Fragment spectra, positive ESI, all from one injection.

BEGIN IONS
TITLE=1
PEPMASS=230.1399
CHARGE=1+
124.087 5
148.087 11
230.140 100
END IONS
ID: Likely formula C12H15N5 ([M+H]+, ion C12H16N5+). A better scan would help confirm this. Retention 7.3 min.
Assigned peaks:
124.087: C6H10N3+
148.087: C8H10N3+ (loss of C4H6N2)
230.140: C12H16N5+ (precursor)
Candidates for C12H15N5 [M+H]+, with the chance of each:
Cc1cc(Nc2cc(C)nc(C)n2)nc(C)n1 (0.44)
Cc1cc(Nc2nc(C)cc(C)n2)nc(C)n1 (in silico) (0.03)
not listed (0.53)

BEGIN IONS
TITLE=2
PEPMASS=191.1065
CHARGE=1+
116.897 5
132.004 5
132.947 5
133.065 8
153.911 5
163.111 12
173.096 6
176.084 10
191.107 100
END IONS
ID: Likely formula C12H14O2 ([M+H]+, ion C12H15O2+). Retention 7.3 min.
Assigned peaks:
133.065: C9H9O+ (loss of C3H6O)
163.111: C11H15O+ (loss of CO)
173.096: C12H13O+ (loss of H2O)
176.084: C11H12O2+•
191.107: C12H15O2+ (precursor)
Candidates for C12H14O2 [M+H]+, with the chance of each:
Precocene I, COc1ccc2c(c1)OC(C)(C)C=C2 (0.46)
2,7,8-trimethyl-7,8-dihydrochromen-4-one, Cc1cc(=O)c2c(o1)C(C)C(C)C=C2 (0.06)
2,4,6,7-tetramethyl-1-benzofuran-3-one, Cc1cc(C)c2c(c1C)OC(C)C2=O (0.05)
not listed (0.43)

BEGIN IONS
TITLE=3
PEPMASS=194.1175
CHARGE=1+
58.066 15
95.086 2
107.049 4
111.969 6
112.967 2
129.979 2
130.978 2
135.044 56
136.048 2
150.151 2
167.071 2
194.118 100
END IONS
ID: Tentatively (4-carboxyphenyl)methyl-trimethylazanium, C[N+](C)(C)Cc1ccc(C(=O)O)cc1 (C11H16NO2, [M]+). Retention 7.4 min.
Assigned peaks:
58.066: C3H8N+
107.049: C7H7O+ (loss of C4H9NO)
135.044: C8H7O2+ (loss of C3H9N)
194.118: C11H16NO2+ (precursor)
Candidates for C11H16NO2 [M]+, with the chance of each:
(4-carboxyphenyl)methyl-trimethylazanium, C[N+](C)(C)Cc1ccc(C(=O)O)cc1 (0.58)
(3-carboxyphenyl)methyl-trimethylazanium, C[N+](C)(C)Cc1cccc(C(=O)O)c1 (0.06)
not listed (0.36)

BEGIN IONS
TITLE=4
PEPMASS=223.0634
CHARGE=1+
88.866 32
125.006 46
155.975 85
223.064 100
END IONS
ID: Likely inorganic or metal-containing ion. A better scan would help confirm this. Retention 7.5 min.

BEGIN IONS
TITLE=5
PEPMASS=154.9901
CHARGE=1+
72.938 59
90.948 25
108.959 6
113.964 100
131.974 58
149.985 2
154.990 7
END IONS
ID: Likely inorganic or metal-containing ion. Retention 7.5 min.

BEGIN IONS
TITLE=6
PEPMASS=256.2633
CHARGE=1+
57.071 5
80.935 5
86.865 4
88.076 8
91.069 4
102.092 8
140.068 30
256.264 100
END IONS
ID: Likely formula C16H33NO ([M+H]+, ion C16H34NO+). Retention 7.6 min.

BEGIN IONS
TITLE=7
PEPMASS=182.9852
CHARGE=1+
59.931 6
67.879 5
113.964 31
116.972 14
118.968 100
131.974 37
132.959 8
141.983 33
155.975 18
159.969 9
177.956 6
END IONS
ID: Likely inorganic or metal-containing ion. Retention 7.6 min.

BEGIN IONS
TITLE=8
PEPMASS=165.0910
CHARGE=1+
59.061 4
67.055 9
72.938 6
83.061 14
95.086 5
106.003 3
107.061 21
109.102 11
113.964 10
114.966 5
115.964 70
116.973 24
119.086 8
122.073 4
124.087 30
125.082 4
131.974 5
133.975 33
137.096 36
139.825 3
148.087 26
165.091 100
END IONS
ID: Ion formula probably C10H13O2+. Retention 7.6 min.

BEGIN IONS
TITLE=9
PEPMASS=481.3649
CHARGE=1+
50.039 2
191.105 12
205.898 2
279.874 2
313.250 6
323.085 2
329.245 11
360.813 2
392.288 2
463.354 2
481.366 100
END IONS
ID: Ion formula probably C30H50NaO3+. Retention 7.7 min.
Assigned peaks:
191.105: C10H16NaO2+
329.245: C20H34NaO2+
481.366: C30H50NaO3+ (precursor)

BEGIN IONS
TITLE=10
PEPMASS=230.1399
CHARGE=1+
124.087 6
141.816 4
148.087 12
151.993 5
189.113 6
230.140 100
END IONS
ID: Ion formula probably C12H16N5+. Retention 7.8 min.
Assigned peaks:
124.087: C6H10N3+
148.087: C8H10N3+ (loss of C4H6N2)
189.113: C10H13N4+ (loss of C2H3N)
230.140: C12H16N5+ (precursor)

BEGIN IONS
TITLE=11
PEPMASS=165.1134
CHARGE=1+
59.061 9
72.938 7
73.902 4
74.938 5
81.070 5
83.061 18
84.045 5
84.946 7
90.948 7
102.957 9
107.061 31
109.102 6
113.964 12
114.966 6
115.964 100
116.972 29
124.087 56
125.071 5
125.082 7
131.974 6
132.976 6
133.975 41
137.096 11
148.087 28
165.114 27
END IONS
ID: Ion formula probably C8H13N4+. Retention 7.9 min.

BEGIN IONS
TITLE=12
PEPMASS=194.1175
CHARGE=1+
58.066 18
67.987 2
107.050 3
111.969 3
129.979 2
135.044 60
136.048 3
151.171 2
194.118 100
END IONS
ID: Tentatively (4-carboxyphenyl)methyl-trimethylazanium, C[N+](C)(C)Cc1ccc(C(=O)O)cc1 (C11H16NO2, [M]+). Retention 7.9 min.
Assigned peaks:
58.066: C3H8N+
107.050: C7H7O+ (loss of C4H9NO)
135.044: C8H7O2+ (loss of C3H9N)
194.118: C11H16NO2+ (precursor)
Candidates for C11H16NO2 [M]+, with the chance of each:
(4-carboxyphenyl)methyl-trimethylazanium, C[N+](C)(C)Cc1ccc(C(=O)O)cc1 (0.58)
(3-carboxyphenyl)methyl-trimethylazanium, C[N+](C)(C)Cc1cccc(C(=O)O)c1 (0.06)
not listed (0.36)

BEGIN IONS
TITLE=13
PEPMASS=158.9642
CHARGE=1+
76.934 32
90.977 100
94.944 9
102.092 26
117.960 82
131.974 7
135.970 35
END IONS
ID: Likely inorganic or metal-containing ion. Retention 8.0 min.

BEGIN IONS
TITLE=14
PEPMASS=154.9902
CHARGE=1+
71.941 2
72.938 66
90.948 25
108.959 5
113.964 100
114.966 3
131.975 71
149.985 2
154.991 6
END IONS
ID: Likely inorganic or metal-containing ion. Retention 8.0 min.

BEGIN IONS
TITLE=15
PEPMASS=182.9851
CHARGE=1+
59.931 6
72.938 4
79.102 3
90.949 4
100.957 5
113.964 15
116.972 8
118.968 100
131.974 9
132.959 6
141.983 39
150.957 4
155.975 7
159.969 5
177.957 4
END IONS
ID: Likely inorganic or metal-containing ion. Retention 8.1 min.

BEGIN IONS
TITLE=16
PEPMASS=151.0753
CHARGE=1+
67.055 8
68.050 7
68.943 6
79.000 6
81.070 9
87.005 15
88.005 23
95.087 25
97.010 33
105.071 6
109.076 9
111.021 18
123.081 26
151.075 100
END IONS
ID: Ion formula C9H11O2+; adduct and structure open. Retention 8.2 min.

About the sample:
Organism or sample type: Rattus norvegicus
Instrument: Q Exactive
Sample metadata: strain: Sprague Dawley; material: feces; extract: methanol-water methanol-water (1:1); treatment: control diet; method: C18 reverse phase, positive mode, Q Exactive; time: time point 4; sleep: ad libitum; latitude and longitude as deposited: 42.06 N, 87.67 W
Title: ONR Primary - Stool and Plasma
Repository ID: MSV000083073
